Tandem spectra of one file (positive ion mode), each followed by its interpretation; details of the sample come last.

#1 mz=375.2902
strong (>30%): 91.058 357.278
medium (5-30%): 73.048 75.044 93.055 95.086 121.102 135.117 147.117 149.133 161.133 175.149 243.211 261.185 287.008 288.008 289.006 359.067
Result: The ion is C24H39O3+. It comes off at 906 s.

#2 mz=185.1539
strong (>30%): 69.071 [C5H9+] 83.086 [C6H11+] 93.071 [C7H9+ (C4H12O2 lost)] 107.086 [C8H11+ (C3H10O2 lost)] 109.102 [C8H13+ (C3H8O2 lost)] 114.957 116.972 117.980 121.102 [C9H13+ (C2H8O2 lost)] 149.133 [C11H17+ (2 H2O lost)]
medium (5-30%): 81.071 [C6H9+] 85.065 [C5H9O+] 95.086 [C7H11+ (C4H10O2 lost)] 97.065 [C6H9O+ (C5H12O lost)] 97.102 [C7H13+ (C4H8O2 lost)] 115.965 167.143 [C11H19O+ (H2O lost)] 185.153 [precursor]
Result: Likely formula C11H20O2 ([M+H]+, ion C11H21O2+). Confidence 0.95. It comes off at 909 s.

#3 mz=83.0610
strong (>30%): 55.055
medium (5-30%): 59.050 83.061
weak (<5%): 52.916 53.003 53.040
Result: Likely formula C4H6N2 ([M+H]+, ion C4H7N2+). It comes off at 913 s.

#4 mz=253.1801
strong (>30%): 69.071 [C5H9+] 81.071 [C6H9+] 83.086 [C6H11+] 95.086 [C7H11+] 107.086 [C8H11+] 109.102 [C8H13+] 119.086 [C9H11+] 121.102 [C9H13+] 123.081 [C8H11O+] 133.102 [C10H13+] 135.117 [C10H15+] 161.133 [C12H17+ (C3H8O3 lost)] 175.148 [C13H19+ (C2H6O3 lost)] 189.164 [C14H21+ (CH2O2 + H2O lost)] 193.106 217.159 [C15H21O+ (2 H2O lost)] 235.134 235.170 [C15H23O2+ (H2O lost)]
Result: The ion is C15H25O3+. Confidence 0.99. It comes off at 905 s.

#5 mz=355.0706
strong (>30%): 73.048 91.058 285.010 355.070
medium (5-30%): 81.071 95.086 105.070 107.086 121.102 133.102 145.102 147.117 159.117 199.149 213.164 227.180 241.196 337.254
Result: Low-mass fragments fit 147.117 C11H15+, 145.102 C11H13+, 133.102 C10H13+, 121.102 C9H13+, 107.086 C8H11+, 105.070 C8H9+, 95.086 C7H11+, 81.071 C6H9+. It comes off at 901 s.

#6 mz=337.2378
strong (>30%): 69.071 [C5H9+] 81.071 [C6H9+] 93.070 [C7H9+] 95.086 [C7H11+] 105.070 [C8H9+] 107.086 [C8H11+] 109.065 [C7H9O+] 109.102 [C8H13+] 119.086 [C9H11+] 121.101 [C9H13+] 123.117 [C9H15+] 131.086 [C10H11+] 133.102 [C10H13+] 135.117 [C10H15+] 145.102 [C11H13+] 147.117 [C11H15+] 159.117 [C12H15+] 165.092 [C10H13O2+]
Result: The ion is C20H33O4+. A better scan would help confirm this. Confidence 0.98. It comes off at 907 s.

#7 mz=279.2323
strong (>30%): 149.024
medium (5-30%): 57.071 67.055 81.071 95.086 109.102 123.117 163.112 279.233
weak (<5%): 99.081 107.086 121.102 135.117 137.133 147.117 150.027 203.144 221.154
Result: The ion is C18H31O2+. Some main peaks are unassigned, so the spectrum may be mixed. It comes off at 915 s.

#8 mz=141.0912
strong (>30%): 81.071 [C6H9+ (C2H4O2 lost)] 83.086 [C6H11+ (C2H2O2 lost)] 95.086 [C7H11+ (CH2O2 lost)] 123.081 [C8H11O+ (H2O lost)] 123.117
medium (5-30%): 55.055 [C4H7+ (C4H6O2 lost)] 57.035 [C3H5O+ (C5H8O lost)] 57.071 [C4H9+ (C4H4O2 lost)] 67.055 [C5H7+ (C3H6O2 lost)] 71.050 [C4H7O+ (C4H6O lost)] 79.055 [C6H7+ (C2H6O2 lost)] 85.029 [C4H5O2+ (C4H8 lost)] 85.066 [C5H9O+ (C3H4O lost)] 95.050 [C6H7O+ (C2H6O lost)] 97.065 [C6H9O+ (C2H4O lost)] 99.045 [C5H7O2+ (C3H6 lost)] 99.081 [C6H11O+ (C2H2O lost)] 141.092 [precursor]
Result: Likely formula C8H12O2 ([M+H]+, ion C8H13O2+). Confidence 0.81. It comes off at 913 s.

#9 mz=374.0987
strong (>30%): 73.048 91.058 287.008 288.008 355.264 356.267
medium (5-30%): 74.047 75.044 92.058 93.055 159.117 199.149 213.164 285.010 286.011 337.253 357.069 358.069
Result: Low-mass fragments fit 159.117 C12H15+, 93.055 C3H9O3+, 75.044 C3H7O2+. It comes off at 908 s.

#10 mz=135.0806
strong (>30%): 73.066 95.050 [C6H7O+ (C3H4 lost)] 107.050 [C7H7O+ (C2H4 lost)] 107.086 [C8H11+ (CO lost)] 135.081 [precursor]
medium (5-30%): 53.039 [C4H5+ (C5H6O lost)] 59.050 [C3H7O+ (C6H4 lost)] 73.029 77.039 [C6H5+ (C3H6O lost)] 79.055 [C6H7+ (C3H4O lost)] 81.071 [C6H9+ (C3H2O lost)] 89.060 91.055 [C7H7+ (C2H4O lost)] 93.071 [C7H9+ (C2H2O lost)] 105.045 105.070 [C8H9+ (CH2O lost)]
weak (<5%): 67.055 [C5H7+ (C4H4O lost)] 119.086
Result: The ion is C9H11O+. Confidence 1.00. It comes off at 899 s.

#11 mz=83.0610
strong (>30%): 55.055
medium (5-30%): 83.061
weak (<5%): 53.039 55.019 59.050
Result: Likely formula C4H6N2 ([M+H]+, ion C4H7N2+). It comes off at 897 s.

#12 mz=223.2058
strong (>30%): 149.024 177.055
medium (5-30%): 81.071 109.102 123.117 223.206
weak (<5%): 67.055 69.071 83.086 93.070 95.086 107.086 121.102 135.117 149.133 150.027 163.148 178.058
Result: The ion is C15H27O+. Some main peaks are unassigned, so the spectrum may be mixed. It comes off at 901 s.

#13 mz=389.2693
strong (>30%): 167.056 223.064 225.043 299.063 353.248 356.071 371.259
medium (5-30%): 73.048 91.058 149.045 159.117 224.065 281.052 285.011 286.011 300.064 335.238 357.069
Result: Precursor loses H2O to 371.259, 2 H2O to 353.248, 3 H2O to 335.238. Low-mass fragments fit 159.117 C12H15+, 149.045 C5H9O5+. It comes off at 910 s.

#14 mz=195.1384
strong (>30%): 81.071 [C6H9+] 93.071 [C7H9+] 95.086 [C7H11+] 107.086 [C8H11+ (C4H8O2 lost)] 121.102 [C9H13+ (C3H6O2 lost)] 135.117 [C10H15+ (C2H4O2 lost)] 145.029 177.055 177.164
medium (5-30%): 69.071 [C5H9+] 79.055 [C6H7+] 97.065 [C6H9O+ (C6H10O lost)] 109.102 [C8H13+ (C4H6O2 lost)] 137.097 [C9H13O+ (C3H6O lost)] 149.133 [C11H17+ (CH2O2 lost)] 163.039 177.128 [C12H17O+ (H2O lost)] 195.139 [precursor]
Result: The ion is C12H19O2+. Confidence 1.00. It comes off at 904 s.

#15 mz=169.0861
strong (>30%): 69.071 [C5H9+] 81.071 [C6H9+ (C3H4O3 lost)] 93.071 [C7H9+ (C2H4O3 lost)] 95.086 [C7H11+ (C2H2O3 lost)] 107.086 [C8H11+ (CH2O3 lost)] 109.065 [C7H9O+ (C2H4O2 lost)] 109.102 123.081 [C8H11O+ (CH2O2 lost)] 123.117 151.112 151.149
medium (5-30%): 67.055 [C5H7+] 71.050 [C4H7O+ (C5H6O2 lost)] 111.045 [C6H7O2+ (C3H6O lost)] 111.117 133.102 151.076 [C9H11O2+ (H2O lost)] 169.087 [precursor]
Result: Likely formula C9H12O3 ([M+H]+, ion C9H13O3+). Confidence 0.78. It comes off at 905 s.

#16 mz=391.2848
strong (>30%): 149.024 [C8H5O3+] 355.263 [C24H35O2+ (2 H2O lost)]
medium (5-30%): 81.071 [C6H9+] 95.086 [C7H11+] 105.070 [C8H9+] 107.086 [C8H11+] 119.086 [C9H11+] 133.101 [C10H13+] 145.101 [C11H13+] 147.117 [C11H15+] 159.117 [C12H15+] 161.133 [C12H17+] 199.149 [C15H19+] 213.164 [C16H21+] 227.179 241.195 [C18H25+] 319.243 [C24H31+ (H8O4 lost)] 337.253 [C24H33O+ (3 H2O lost)]
Result: [M+H]+ of C24H38O4; probably 12-Ketolithocholic acid, CC(CCC(=O)O)C1CCC2C3CCC4CC(O)CCC4(C)C3CC(=O)C12C or a near isomer. Class: Steroids and steroid derivatives. Confidence 0.73. It comes off at 910 s.
Structure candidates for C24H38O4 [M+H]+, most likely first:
  12-Ketolithocholic acid, CC(CCC(=O)O)C1CCC2C3CCC4CC(O)CCC4(C)C3CC(=O)C12C: 0.28
  3beta-Hydroxy-11-oxo-5beta-cholan-24-oic Acid, CC(CCC(=O)O)C1CCC2C3CCC4CC(O)CCC4(C)C3C(=O)CC12C: 0.12
  3alpha,7beta-Dihydroxy-5beta-chol-22-en-24-oic Acid, CC(C=CC(=O)O)C1CCC2C3C(O)CC4CC(O)CCC4(C)C3CCC12C: 0.06
  7beta-Hydroxy-12-oxo-5beta-cholan-24-oic Acid, CC(CCC(=O)O)C1CCC2C3C(O)CC4CCCCC4(C)C3CC(=O)C12C: 0.05
  not listed: 0.49

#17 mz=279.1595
strong (>30%): 149.024 [C8H5O3+]
medium (5-30%): 57.071 [C4H9+] 81.071 [C6H9+] 95.086 [C7H11+] 109.102 [C8H13+] 231.077
weak (<5%): 67.055 86.097 93.070 95.050 107.086 119.086 121.101 [C9H13+] 123.081 123.117 [C9H15+] 135.117 149.133 261.222
Result: Likely formula C16H22O4 ([M+H]+, ion C16H23O4+). Class: Benzene and substituted derivatives. Confidence 1.00. It comes off at 908 s.
Structure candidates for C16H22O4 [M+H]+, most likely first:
  Dibutyl phthalate, CCCCOC(=O)c1ccccc1C(=O)OCCCC: 0.17
  Diisobutyl phthalate, CC(C)COC(=O)c1ccccc1C(=O)OCC(C)C: 0.06
  not listed: 0.77

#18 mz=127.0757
strong (>30%): 81.071 [C6H9+ (CH2O2 lost)] 109.102
medium (5-30%): 57.035 [C3H5O+ (C4H6O lost)] 67.055 [C5H7+ (C2H4O2 lost)] 69.071 [C5H9+ (C2H2O2 lost)] 71.050 [C4H7O+ (C3H4O lost)] 79.055 [C6H7+ (CH4O2 lost)] 85.065 [C5H9O+ (C2H2O lost)] 109.065 [C7H9O+ (H2O lost)] 127.076 [precursor]
weak (<5%): 55.055 57.071 [C4H9+ (C3H2O2 lost)] 81.034 83.050 87.045 99.081 109.029 110.105
Result: Likely formula C7H10O2 ([M+H]+, ion C7H11O2+). Confidence 0.88. It comes off at 904 s.

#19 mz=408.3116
strong (>30%): 355.264 [C24H35O2+ (2 H2O + NH3 lost)]
medium (5-30%): 159.117 [C12H15+] 213.164 [C16H21+] 319.243 [C24H31+ (H11NO4 lost)] 320.132 337.253 [C24H33O+ (H9NO3 lost)] 338.143 356.267 373.275 [C24H37O3+ (H2O + NH3 lost)] 390.175
weak (<5%): 71.050 95.086 [C7H11+] 107.086 [C8H11+] 135.117 145.102 [C11H13+] 241.196 247.170 [C16H23O2+] 292.137
Result: [M+NH4]+ of C24H38O4; a weak lead is 7alpha-hydroxy-3-oxo-5beta-cholan-24-oate, CC(CCC(=O)O)C1CCC2C3C(O)CC4CC(=O)CCC4(C)C3CCC12C or something close to it. Class: Steroids and steroid derivatives. Confidence 0.67. It comes off at 906 s.
Structure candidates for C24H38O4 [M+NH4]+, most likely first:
  Apocholic acid, CC(CCC(=O)O)C1CCC2=C3CCC4CC(O)CCC4(C)C3CC(O)C21C: 0.30
  7alpha-hydroxy-3-oxo-5beta-cholan-24-oate, CC(CCC(=O)O)C1CCC2C3C(O)CC4CC(=O)CCC4(C)C3CCC12C: 0.12
  not listed: 0.58

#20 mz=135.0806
strong (>30%): 73.066 107.050 [C7H7O+ (C2H4 lost)] 107.086 [C8H11+ (CO lost)] 135.081 [precursor]
medium (5-30%): 59.050 [C3H7O+ (C6H4 lost)] 73.029 77.039 [C6H5+ (C3H6O lost)] 79.055 [C6H7+ (C3H4O lost)] 89.060 91.055 [C7H7+ (C2H4O lost)] 93.070 [C7H9+ (C2H2O lost)] 95.050 [C6H7O+ (C3H4 lost)] 105.045
weak (<5%): 53.040 [C4H5+ (C5H6O lost)] 67.055 81.071 105.070 119.086
Result: The ion is C9H11O+. Confidence 1.00. It comes off at 915 s.
Structure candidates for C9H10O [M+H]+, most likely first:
  Cinnamic alcohol, OCC=Cc1ccccc1: 0.09
  Allyl phenyl ether, C=CCOc1ccccc1: 0.06
  not listed: 0.85

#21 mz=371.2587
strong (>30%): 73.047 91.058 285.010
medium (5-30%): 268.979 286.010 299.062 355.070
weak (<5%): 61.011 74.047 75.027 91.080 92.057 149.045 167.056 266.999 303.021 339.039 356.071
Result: Reads as siloxane background ion. May be an in-source fragment. Confidence 0.95. It comes off at 911 s.

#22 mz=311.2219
strong (>30%): 209.118 [C12H17O3+] 237.113
medium (5-30%): 81.071 [C6H9+] 93.071 [C7H9+] 95.050 [C6H7O+] 95.086 [C7H11+] 97.065 [C6H9O+] 99.081 [C6H11O+] 107.086 [C8H11+] 109.102 [C8H13+] 115.076 [C6H11O2+] 119.086 [C9H11+] 121.102 [C9H13+] 123.081 [C8H11O+] 133.102 [C10H13+] 255.123 275.202 [C18H27O2+ (2 H2O lost)] 293.212 [C18H29O3+ (H2O lost)]
Result: The ion is C18H31O4+. Confidence 0.99. It comes off at 903 s.

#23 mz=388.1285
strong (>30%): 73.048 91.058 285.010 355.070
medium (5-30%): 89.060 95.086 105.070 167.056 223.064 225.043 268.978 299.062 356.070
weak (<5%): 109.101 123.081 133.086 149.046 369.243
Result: Reads as siloxane background ion. Confidence 0.95. It comes off at 909 s.

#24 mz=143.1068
strong (>30%): 55.055 [C4H7+ (C4H8O2 lost)] 69.071 [C5H9+ (C3H6O2 lost)] 83.086 [C6H11+ (C2H4O2 lost)] 85.066 [C5H9O+ (C3H6O lost)] 97.065 [C6H9O+ (C2H6O lost)] 97.102 [C7H13+ (CH2O2 lost)] 107.086 [C8H11+ (2 H2O lost)] 125.096 [C8H13O+ (H2O lost)]
medium (5-30%): 54.035 57.071 [C4H9+ (C4H6O2 lost)] 69.034 [C4H5O+ (C4H10O lost)] 71.050 [C4H7O+ (C4H8O lost)] 79.055 [C6H7+ (C2H8O2 lost)] 81.071 [C6H9+ (C2H6O2 lost)] 83.050 [C5H7O+ (C3H8O lost)] 125.060 125.071 143.107 [precursor]
Result: Likely formula C8H14O2 ([M+H]+, ion C8H15O2+). Confidence 0.83. It comes off at 897 s.

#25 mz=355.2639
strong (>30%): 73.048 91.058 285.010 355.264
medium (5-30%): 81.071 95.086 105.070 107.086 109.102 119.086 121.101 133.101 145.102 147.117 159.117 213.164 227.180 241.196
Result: Likely formula C24H38O4 ([M+H-2H2O]+, ion C24H35O2+). It comes off at 912 s.

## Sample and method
Organism: Mus musculus
Instrument: Q-Exactive
Study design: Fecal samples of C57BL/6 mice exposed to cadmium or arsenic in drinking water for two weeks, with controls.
Sample metadata: medium: drinking water; method: nanoLC Q-Exactive positive DDA; material: feces; strain: C57BL/6; time: 2 weeks exposure
Dataset: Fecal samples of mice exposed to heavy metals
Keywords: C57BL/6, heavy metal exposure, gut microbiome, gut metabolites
